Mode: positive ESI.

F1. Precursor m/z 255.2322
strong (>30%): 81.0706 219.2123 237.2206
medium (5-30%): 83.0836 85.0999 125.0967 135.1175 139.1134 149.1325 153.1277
Composition C16H31O2+; not identified further. A better scan would help confirm this. Retention time: 339 s.

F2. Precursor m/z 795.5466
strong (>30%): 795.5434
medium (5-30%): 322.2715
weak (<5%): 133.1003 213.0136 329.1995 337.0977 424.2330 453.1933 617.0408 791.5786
Tentative composition C39H80NaO14+. Another ion of the same compound would help confirm this. Retention time: 340 s.

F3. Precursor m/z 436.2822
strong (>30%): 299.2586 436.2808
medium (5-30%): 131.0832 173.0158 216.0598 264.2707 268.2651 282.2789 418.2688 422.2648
Tentative composition C21H43NO6P+. Another ion of the same compound would help confirm this. Retention time: 342 s.
Assigned peaks: m/z 436.2808 precursor; m/z 422.2648 C20H41NO6P+ (CH2 lost); m/z 299.2586 C18H35O3+ (C3H8NO3P lost); m/z 282.2789 C18H36NO+ (C3H7O5P lost)

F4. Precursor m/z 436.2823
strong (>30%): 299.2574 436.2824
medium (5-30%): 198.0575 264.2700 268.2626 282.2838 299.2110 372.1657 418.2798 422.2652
Tentative composition C21H43NO6P+. A better scan would help confirm this. Retention time: 343 s.

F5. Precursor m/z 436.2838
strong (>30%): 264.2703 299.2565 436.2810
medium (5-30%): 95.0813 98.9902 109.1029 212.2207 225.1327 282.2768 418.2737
Tentative composition C21H43NO6P+. A better scan would help confirm this. Retention time: 344 s.

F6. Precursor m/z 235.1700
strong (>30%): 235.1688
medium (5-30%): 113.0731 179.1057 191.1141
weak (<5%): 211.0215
Tentative composition C15H23O2+. A better scan would help confirm this. Retention time: 344 s.

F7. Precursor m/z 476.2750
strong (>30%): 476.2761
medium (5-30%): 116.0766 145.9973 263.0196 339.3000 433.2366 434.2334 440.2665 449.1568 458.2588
Tentative composition C21H44NNaO7P+. Retention time: 353 s.

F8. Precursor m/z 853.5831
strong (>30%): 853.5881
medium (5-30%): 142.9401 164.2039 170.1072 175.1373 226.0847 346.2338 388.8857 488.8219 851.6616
Tentative composition C42H86NaO15+. Another ion of the same compound would help confirm this. Retention time: 354 s.

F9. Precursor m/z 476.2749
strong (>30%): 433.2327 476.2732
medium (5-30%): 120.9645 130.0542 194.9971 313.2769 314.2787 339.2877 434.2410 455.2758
Probably LPE 16:0, C21H44NO7P, as [M+Na]+. Retention time: 355 s.
Assigned peaks: m/z 476.2732 precursor; m/z 433.2327 C19H39NaO7P+ (C2H5N lost); m/z 339.2877 C19H40NaO3+ (C2H4NO4P lost)

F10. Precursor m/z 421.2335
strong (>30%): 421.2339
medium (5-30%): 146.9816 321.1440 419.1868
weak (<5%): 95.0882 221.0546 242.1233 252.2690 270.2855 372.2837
Tentatively Tri(butoxyethyl)phosphate, CCCCOCCOP(=O)(OCCOCCCC)OCCOCCCC (C18H39O7P, [M+Na]+). Retention time: 356 s.

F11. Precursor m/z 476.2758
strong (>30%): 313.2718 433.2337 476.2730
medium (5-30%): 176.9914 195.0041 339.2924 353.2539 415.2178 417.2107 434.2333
A weak lead: LPE 16:0, C21H44NO7P, [M+Na]+. Retention time: 356 s.

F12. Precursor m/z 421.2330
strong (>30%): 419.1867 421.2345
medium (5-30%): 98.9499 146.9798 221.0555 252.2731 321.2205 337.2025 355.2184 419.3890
Tentative composition C18H39NaO7P+. Retention time: 357 s.

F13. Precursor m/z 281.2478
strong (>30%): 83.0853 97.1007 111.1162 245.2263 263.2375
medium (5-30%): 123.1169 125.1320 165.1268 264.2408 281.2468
Ion C18H33O2+, likely [M+H]+ of C18H32O2; structure open. Class: Fatty Acyls. Retention time: 358 s.
Assigned peaks: m/z 281.2468 precursor; m/z 263.2375 C18H31O+ (H2O lost); m/z 245.2263 C18H29+ (2 H2O lost); m/z 165.1268 C11H17O+ (C7H16O lost); m/z 125.1320 C9H17+ (C9H16O2 lost); m/z 123.1169 C9H15+ (C9H18O2 lost); m/z 111.1162 C8H15+ (C10H18O2 lost); m/z 97.1007 C7H13+ (C11H20O2 lost); m/z 83.0853 C6H11+ (C12H22O2 lost)

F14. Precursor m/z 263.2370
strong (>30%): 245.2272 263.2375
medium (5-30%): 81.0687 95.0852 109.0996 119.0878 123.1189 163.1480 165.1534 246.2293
Composition C18H31O+; not identified further. A better scan would help confirm this. Retention time: 358 s.

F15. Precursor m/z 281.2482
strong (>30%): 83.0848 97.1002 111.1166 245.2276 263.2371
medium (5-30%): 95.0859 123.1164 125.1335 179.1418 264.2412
Ion C18H33O2+, likely [M+H]+ of C18H32O2; structure open. Class: Fatty Acyls. Retention time: 359 s.
Assigned peaks: m/z 263.2371 C18H31O+ (H2O lost); m/z 245.2276 C18H29+ (2 H2O lost); m/z 125.1335 C9H17+ (C9H16O2 lost); m/z 123.1164 C9H15+ (C9H18O2 lost); m/z 111.1166 C8H15+ (C10H18O2 lost); m/z 95.0859 C7H11+ (C11H22O2 lost); m/z 83.0848 C6H11+ (C12H22O2 lost)

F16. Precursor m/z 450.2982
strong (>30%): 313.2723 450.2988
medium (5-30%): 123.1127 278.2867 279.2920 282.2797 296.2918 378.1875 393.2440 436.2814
A weak lead: LPE O-17:2, C22H44NO6P, [M+H]+. A better scan would help confirm this. Retention time: 360 s.
Assigned peaks: m/z 450.2988 precursor; m/z 436.2814 C21H43NO6P+ (CH2 lost); m/z 313.2723 C19H37O3+ (C3H8NO3P lost); m/z 282.2797 C18H36NO+ (C4H9O5P lost)

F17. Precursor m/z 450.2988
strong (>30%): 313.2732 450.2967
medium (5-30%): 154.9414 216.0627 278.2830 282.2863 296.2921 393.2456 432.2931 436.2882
A weak lead: LPE O-17:2, C22H44NO6P, [M+H]+. A better scan would help confirm this. Retention time: 361 s.
Assigned peaks: m/z 450.2967 precursor; m/z 313.2732 C19H37O3+ (C3H8NO3P lost); m/z 278.2830 C19H36N+ (C3H9O6P lost); m/z 216.0627 C5H15NO6P+

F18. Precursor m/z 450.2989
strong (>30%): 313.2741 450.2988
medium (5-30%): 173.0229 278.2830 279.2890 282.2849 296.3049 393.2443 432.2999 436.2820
A weak lead: LPE O-17:2, C22H44NO6P, [M+H]+. A better scan would help confirm this. Retention time: 362 s.
Assigned peaks: m/z 436.2820 C21H43NO6P+ (CH2 lost); m/z 313.2741 C19H37O3+ (C3H8NO3P lost); m/z 278.2830 C19H36N+ (C3H9O6P lost)

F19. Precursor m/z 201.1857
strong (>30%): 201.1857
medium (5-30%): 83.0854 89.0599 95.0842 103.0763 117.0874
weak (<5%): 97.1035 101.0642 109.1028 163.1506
Composition C12H25O2+; not identified further. A better scan would help confirm this. Retention time: 365 s.

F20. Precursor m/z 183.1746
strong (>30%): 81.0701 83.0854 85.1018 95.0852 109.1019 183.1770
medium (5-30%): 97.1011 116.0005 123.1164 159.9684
[M+H-H2O]+ of C12H24O2; a weak lead is Dodecanoic acid, CCCCCCCCCCCC(=O)O or something close to it. Retention time: 366 s.
Assigned peaks: m/z 123.1164 C9H15+ (C3H8O lost); m/z 109.1019 C8H13+ (C4H10O lost); m/z 97.1011 C7H13+ (C5H10O lost); m/z 95.0852 C7H11+ (C5H12O lost); m/z 85.1018 C6H13+ (C6H10O lost); m/z 83.0854 C6H11+ (C6H12O lost); m/z 81.0701 C6H9+ (C6H14O lost)
Chance of each structure for C12H24O2 [M+H-H2O]+: Dodecanoic acid, CCCCCCCCCCCC(=O)O, p=0.61; none of these, p=0.39

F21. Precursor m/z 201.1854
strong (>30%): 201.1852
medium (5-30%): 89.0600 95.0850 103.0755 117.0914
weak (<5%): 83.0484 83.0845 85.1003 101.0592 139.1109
Ion C12H25O2+, likely [M+H]+ of C12H24O2; structure open. Class: Fatty Acyls. Retention time: 367 s.
Assigned peaks: m/z 201.1852 precursor; m/z 139.1109 C9H15O+ (C3H10O lost); m/z 117.0914 C6H13O2+ (C6H12 lost); m/z 103.0755 C5H11O2+ (C7H14 lost); m/z 101.0592 C5H9O2+ (C7H16 lost); m/z 95.0850 C7H11+ (C5H14O2 lost); m/z 85.1003 C6H13+ (C6H12O2 lost); m/z 83.0484 C5H7O+ (C7H18O lost)
Chance of each structure for C12H24O2 [M+H]+: Dodecanoic acid, CCCCCCCCCCCC(=O)O, p=0.30; none of these, p=0.70

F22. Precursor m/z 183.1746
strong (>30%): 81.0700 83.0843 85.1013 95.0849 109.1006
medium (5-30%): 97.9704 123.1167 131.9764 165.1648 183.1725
Ion C12H23O+, likely [M+H]+ of C12H22O; structure open. A better scan would help confirm this. Retention time: 367 s.
Assigned peaks: m/z 183.1725 precursor; m/z 123.1167 C9H15+ (C3H8O lost); m/z 109.1006 C8H13+ (C4H10O lost); m/z 95.0849 C7H11+ (C5H12O lost); m/z 85.1013 C6H13+ (C6H10O lost); m/z 81.0700 C6H9+ (C6H14O lost)
Chance of each structure for C12H22O [M+H]+: Geosmin, CC1CCCC2(C)CCCCC12O, p=0.23; 2-Ethylfenchol, CCC1(O)C2(C)CCC(C2)C1(C)C, p=0.10; 8,8a-Dimethyl-2,3,4,4a,5,6,7,8-octahydro-1H-naphthalen-1-ol, CC1CCCC2CCCC(O)C12C, p=0.05; none of these, p=0.62

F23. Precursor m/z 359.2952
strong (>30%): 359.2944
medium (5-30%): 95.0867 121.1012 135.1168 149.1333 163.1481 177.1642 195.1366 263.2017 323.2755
[M+H-H2O]+ of C24H40O3; a weak lead is Lithocholic acid, CC(CCC(=O)O)C1CCC2C3CCC4CC(O)CCC4(C)C3CCC12C or something close to it. Class: Steroids and steroid derivatives. Retention time: 368 s.
Assigned peaks: m/z 359.2944 precursor; m/z 263.2017 C17H27O2+ (C7H12 lost); m/z 177.1642 C13H21+ (C11H18O2 lost); m/z 163.1481 C12H19+ (C12H20O2 lost); m/z 149.1333 C11H17+; m/z 135.1168 C10H15+; m/z 121.1012 C9H13+
Chance of each structure for C24H40O3 [M+H-H2O]+: CC(CCC(=O)O)C1CCC2C3CCC4(O)CCCCC4(C)C3CCC12C, p=0.04; Lithocholic acid, CC(CCC(=O)O)C1CCC2C3CCC4CC(O)CCC4(C)C3CCC12C, p=0.04; CC(CCC(=O)O)C1CCC2C3CCC4CCCC(O)C4(C)C3CCC12C, p=0.04; none of these, p=0.88

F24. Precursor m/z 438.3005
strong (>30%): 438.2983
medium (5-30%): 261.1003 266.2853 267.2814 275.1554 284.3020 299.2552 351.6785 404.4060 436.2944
Composition C21H45NO6P+; not identified further. A better scan would help confirm this. Retention time: 370 s.

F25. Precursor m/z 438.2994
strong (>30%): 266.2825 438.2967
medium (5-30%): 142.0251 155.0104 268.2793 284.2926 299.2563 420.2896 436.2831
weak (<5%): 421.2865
Tentative composition C21H45NO6P+. Retention time: 372 s.

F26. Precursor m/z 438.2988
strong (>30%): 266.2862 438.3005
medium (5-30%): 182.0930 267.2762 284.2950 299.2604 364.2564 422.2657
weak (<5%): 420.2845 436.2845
Tentative composition C21H45NO6P+. Retention time: 373 s.

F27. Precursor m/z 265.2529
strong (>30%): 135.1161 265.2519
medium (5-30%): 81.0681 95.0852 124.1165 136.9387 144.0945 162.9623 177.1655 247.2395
Composition C18H33O+; not identified further. Retention time: 377 s.

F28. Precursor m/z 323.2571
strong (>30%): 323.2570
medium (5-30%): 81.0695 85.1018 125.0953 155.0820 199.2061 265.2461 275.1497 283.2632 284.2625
Tentative composition C20H35O3+. A better scan would help confirm this. Retention time: 377 s.

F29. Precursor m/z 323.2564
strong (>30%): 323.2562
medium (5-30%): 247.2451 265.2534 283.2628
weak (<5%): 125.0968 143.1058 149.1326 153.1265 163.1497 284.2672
Tentative composition C18H36NaO3+. Retention time: 378 s.
Assigned peaks: m/z 323.2562 precursor; m/z 283.2628 C18H35O2+ (HNaO lost); m/z 265.2534 C18H33O+ (H3NaO2 lost); m/z 153.1265 C10H17O+ (C8H19NaO2 lost); m/z 149.1326 C11H17+ (C7H19NaO3 lost); m/z 143.1058 C8H15O2+ (C10H21NaO lost); m/z 125.0968 C8H13O+ (C10H23NaO2 lost)

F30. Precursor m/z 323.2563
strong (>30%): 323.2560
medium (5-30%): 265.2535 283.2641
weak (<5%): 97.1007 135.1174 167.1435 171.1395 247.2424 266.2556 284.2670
Tentative composition C18H36NaO3+. Retention time: 379 s.
Assigned peaks: m/z 323.2560 precursor; m/z 283.2641 C18H35O2+ (HNaO lost); m/z 265.2535 C18H33O+ (H3NaO2 lost); m/z 247.2424 C18H31+ (H5NaO3 lost); m/z 167.1435 C11H19O+ (C7H17NaO2 lost); m/z 135.1174 C10H15+ (C8H21NaO3 lost); m/z 97.1007 C7H13+

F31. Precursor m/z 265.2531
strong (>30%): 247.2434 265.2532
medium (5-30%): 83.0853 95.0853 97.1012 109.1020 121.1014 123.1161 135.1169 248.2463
Composition C18H33O+; not identified further. Class: Fatty Acyls. Retention time: 379 s.
Assigned peaks: m/z 265.2532 precursor; m/z 135.1169 C10H15+ (C8H18O lost); m/z 123.1161 C9H15+ (C9H18O lost); m/z 121.1014 C9H13+ (C9H20O lost); m/z 109.1020 C8H13+ (C10H20O lost); m/z 97.1012 C7H13+ (C11H20O lost); m/z 95.0853 C7H11+ (C11H22O lost); m/z 83.0853 C6H11+ (C12H22O lost)

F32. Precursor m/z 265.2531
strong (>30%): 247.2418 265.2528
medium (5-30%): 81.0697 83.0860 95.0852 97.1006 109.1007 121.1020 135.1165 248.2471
Composition C18H33O+; not identified further. Class: Fatty Acyls. Retention time: 380 s.
Assigned peaks: m/z 265.2528 precursor; m/z 247.2418 C18H31+ (H2O lost); m/z 135.1165 C10H15+ (C8H18O lost); m/z 121.1020 C9H13+ (C9H20O lost); m/z 109.1007 C8H13+ (C10H20O lost); m/z 97.1006 C7H13+ (C11H20O lost); m/z 95.0852 C7H11+ (C11H22O lost); m/z 83.0860 C6H11+ (C12H22O lost); m/z 81.0697 C6H9+ (C12H24O lost)

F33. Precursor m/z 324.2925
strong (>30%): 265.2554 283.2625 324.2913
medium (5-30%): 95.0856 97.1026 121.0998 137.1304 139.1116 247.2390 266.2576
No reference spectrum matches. Formula: undetermined. Low-mass fragments fit 95.0856 C7H11+. Retention time: 382 s.

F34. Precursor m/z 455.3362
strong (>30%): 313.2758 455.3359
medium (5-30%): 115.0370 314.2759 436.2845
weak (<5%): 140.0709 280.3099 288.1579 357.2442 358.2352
Tentative composition C24H48NaO6+. A better scan would help confirm this. Retention time: 384 s.

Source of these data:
Organism: Homo sapiens
Instrument: impact
Time: day 24
Material: feces
Extract: ethanol-water (9:1)
Clinical group: healthy
Method: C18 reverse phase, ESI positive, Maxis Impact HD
Study: Malawi Legume Study
